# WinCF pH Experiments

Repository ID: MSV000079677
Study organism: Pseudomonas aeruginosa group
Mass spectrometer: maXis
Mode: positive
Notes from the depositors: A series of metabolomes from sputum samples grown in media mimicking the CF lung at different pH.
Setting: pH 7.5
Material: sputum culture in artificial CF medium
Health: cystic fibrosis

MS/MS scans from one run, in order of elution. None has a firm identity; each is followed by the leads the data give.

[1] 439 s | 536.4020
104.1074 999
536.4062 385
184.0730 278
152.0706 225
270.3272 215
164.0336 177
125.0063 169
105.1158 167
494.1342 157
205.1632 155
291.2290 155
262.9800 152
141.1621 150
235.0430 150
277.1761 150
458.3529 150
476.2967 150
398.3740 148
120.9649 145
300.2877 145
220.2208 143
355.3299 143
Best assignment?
Neutral losses: C6H6 to 458.3529. Low-mass fragments fit 104.1074 C5H14NO+.

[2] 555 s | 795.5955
184.0728 999 C5H15NO4P+
251.1607 342
237.1473 236 C14H21O3+
153.0516 124
185.0780 123
482.5273 110 C32H68NO+
222.1571 105
121.1091 97
238.1431 94 C13H20NO3+
653.5400 92
655.5485 92
735.5409 89 C42H76N2O6P+ (loss of C3H8O)
363.2769 85
410.4633 80
267.1555 79
651.5372 79
792.6052 71
170.0580 69 C4H13NO4P+
268.2701 69
782.6684 68
265.1405 67
455.3062 67
Best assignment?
Best ion formula, uncertain: C45H84N2O7P+. Another ion of the same compound would help confirm this. (p = 0.51)

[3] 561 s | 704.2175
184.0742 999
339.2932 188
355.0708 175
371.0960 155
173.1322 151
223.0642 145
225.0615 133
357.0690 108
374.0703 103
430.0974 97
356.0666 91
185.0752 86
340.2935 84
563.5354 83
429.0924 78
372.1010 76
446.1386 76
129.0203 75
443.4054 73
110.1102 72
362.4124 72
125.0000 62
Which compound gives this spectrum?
Low-mass fragments fit 173.1322 C13H17+.
